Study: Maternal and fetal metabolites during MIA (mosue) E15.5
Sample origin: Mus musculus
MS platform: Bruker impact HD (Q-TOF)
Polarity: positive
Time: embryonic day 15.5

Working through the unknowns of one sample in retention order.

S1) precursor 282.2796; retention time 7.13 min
81.070 2 C6H9+
83.086 5 C6H11+ (C12H25NO lost)
85.102 1
86.060 1 C4H8NO+ (C14H28 lost)
95.084 2 C7H11+ (C11H25NO lost)
97.065 2 C6H9O+ (C12H27N lost)
97.100 3 C7H13+ (C11H23NO lost)
100.074 3
107.089 1
109.099 1
110.109 1
111.080 2 C7H11O+ (C11H25N lost)
111.116 1 C8H15+ (C10H21NO lost)
114.090 2 C6H12NO+ (C12H24 lost)
121.100 2 C9H13+ (C9H23NO lost)
123.117 1 C9H15+ (C9H21NO lost)
125.096 3 C8H13O+ (C10H23N lost)
128.107 2 C7H14NO+ (C11H22 lost)
135.117 5 C10H15+ (C8H21NO lost)
137.132 2 C10H17+ (C8H19NO lost)
139.110 2
142.123 4
149.134 2
156.141 2
163.147 1
170.154 2 C10H20NO+ (C8H16 lost)
184.171 2
198.186 1 C12H24NO+ (C6H12 lost)
223.245 1
240.267 2 C16H34N+ (C2H2O lost)
247.243 7
248.247 1
263.236 2
265.253 11
266.261 3
282.280 100 precursor
What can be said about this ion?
Ion C18H36NO+, likely [M+H]+ of C18H35NO; structure open. Estimated probability 0.87.

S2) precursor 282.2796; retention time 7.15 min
81.068 2
83.085 6 C6H11+ (C12H25NO lost)
85.100 1 C6H13+ (C12H23NO lost)
93.071 2
95.086 4 C7H11+ (C11H25NO lost)
97.102 5 C7H13+ (C11H23NO lost)
99.081 1 C6H11O+ (C12H25N lost)
99.118 1
100.076 4 C5H10NO+ (C13H26 lost)
109.100 2 C8H13+ (C10H23NO lost)
111.081 4 C7H11O+ (C11H25N lost)
111.116 3 C8H15+ (C10H21NO lost)
114.092 2 C6H12NO+ (C12H24 lost)
121.102 2
123.116 2 C9H15+ (C9H21NO lost)
125.095 1 C8H13O+ (C10H23N lost)
135.115 4 C10H15+ (C8H21NO lost)
136.122 1
139.113 4
142.163 1
149.131 4 C11H17+ (C7H19NO lost)
156.136 4
167.146 2
177.167 1
178.166 1
184.169 1 C11H22NO+ (C7H14 lost)
198.187 1
210.184 1 C13H24NO+ (C5H12 lost)
212.207 1
226.211 1
240.237 2
247.238 5
248.248 2
265.252 11 C18H33O+ (NH3 lost)
266.254 5
282.279 100 precursor
Best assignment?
Tentatively the lipid FA 18:1 amide (C18H35NO, [M+H]+). Estimated probability 0.51.

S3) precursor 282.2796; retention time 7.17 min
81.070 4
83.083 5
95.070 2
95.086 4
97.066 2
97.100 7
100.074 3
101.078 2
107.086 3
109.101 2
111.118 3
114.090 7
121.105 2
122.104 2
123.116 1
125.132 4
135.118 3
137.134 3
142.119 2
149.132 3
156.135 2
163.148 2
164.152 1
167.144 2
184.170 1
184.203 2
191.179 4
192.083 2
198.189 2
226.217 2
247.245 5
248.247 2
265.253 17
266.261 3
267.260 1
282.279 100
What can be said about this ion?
Ion formula C18H36NO+; adduct and structure open. This scan alone may not settle the call.

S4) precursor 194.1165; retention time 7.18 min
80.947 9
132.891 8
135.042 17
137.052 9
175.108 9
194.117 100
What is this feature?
Ion formula C11H16NO2+; adduct and structure open. This scan alone may not settle the call.

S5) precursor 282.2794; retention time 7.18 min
82.070 2
83.083 3
85.100 3 C6H13+ (C12H23NO lost)
86.061 3 C4H8NO+ (C14H28 lost)
95.087 5
97.065 3 C6H9O+ (C12H27N lost)
97.102 7
107.087 4
109.101 6 C8H13+ (C10H23NO lost)
111.085 5
111.121 4
114.091 3 C6H12NO+ (C12H24 lost)
123.113 4
125.096 4 C8H13O+ (C10H23N lost)
125.131 3 C9H17+ (C9H19NO lost)
128.107 5 C7H14NO+ (C11H22 lost)
135.118 5
149.132 3 C11H17+ (C7H19NO lost)
153.127 4 C10H17O+ (C8H19N lost)
156.141 7
163.151 3
167.139 2
183.138 2
185.190 3 C12H25O+ (C6H11N lost)
203.982 2
212.202 3
220.945 2
226.217 3
234.118 3
240.238 2
247.142 2
247.241 6 C18H31+ (H2O + NH3 lost)
263.242 4
265.252 25 C18H33O+ (NH3 lost)
266.251 3
282.278 100 precursor
What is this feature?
Likely the lipid FA 18:1 amide (C18H35NO, [M+H]+). Estimated probability 0.76.

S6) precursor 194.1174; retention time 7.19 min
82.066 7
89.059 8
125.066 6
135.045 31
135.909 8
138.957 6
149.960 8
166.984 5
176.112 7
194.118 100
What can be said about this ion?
Formula candidates: C11H16NO2+ 0.36. Neutral losses: C3H9N to 135.045. By mass alone: 89.059 C4H9O2+, 82.066 C5H8N+.

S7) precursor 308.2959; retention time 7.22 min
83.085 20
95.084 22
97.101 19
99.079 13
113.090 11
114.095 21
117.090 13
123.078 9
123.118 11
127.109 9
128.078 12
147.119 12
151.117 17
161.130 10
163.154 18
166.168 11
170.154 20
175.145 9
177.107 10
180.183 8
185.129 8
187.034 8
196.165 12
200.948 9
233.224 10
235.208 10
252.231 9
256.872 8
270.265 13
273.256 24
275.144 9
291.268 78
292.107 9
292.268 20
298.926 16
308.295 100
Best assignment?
Ion formula probably C20H38NO+. This scan alone may not settle the call.

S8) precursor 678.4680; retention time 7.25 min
184.073 100 C5H15NO4P+
185.079 7
678.471 40 precursor
Best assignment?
Ion formula probably C35H69NO9P+. Estimated probability 0.57.

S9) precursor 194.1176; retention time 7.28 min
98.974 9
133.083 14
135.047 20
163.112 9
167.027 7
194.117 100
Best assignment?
Ion formula probably C11H16NO2+.

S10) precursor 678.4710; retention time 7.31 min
125.004 8
184.073 100 C5H15NO4P+
185.073 6
678.470 67 precursor
Identity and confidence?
Ion C35H69NO9P+, likely [M+H]+ of C35H68NO9P; structure open. This scan alone may not settle the call. Estimated probability 0.77.

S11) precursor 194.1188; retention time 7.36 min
82.942 10
135.044 36 C8H7O2+ (C3H9N lost)
166.988 6
174.022 9
194.117 100 precursor
What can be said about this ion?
Ion formula probably C11H16NO2+. This scan alone may not settle the call. Estimated probability 0.87.

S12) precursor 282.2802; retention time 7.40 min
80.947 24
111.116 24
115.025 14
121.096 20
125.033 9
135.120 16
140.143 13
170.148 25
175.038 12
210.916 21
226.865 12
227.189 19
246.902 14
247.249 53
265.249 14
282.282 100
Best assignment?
By mass alone: 140.143 C9H18N+, 111.116 C8H15+.

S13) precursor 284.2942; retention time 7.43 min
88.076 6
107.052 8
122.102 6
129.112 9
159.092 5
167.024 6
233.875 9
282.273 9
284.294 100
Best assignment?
Ion C18H38NO+, likely [M+H]+ of C18H37NO; structure open.

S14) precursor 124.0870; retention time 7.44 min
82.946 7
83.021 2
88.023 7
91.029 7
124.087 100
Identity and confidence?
Ion formula probably C6H10N3+.

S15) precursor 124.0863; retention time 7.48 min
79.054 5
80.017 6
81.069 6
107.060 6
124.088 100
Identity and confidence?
Ion C6H10N3+, likely [M+H]+ of C6H9N3; structure open.

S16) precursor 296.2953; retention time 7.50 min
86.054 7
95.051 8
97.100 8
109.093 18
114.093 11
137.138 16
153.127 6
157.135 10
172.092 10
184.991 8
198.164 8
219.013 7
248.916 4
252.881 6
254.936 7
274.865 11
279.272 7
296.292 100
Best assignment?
Ion formula probably C19H38NO+. This scan alone may not settle the call.
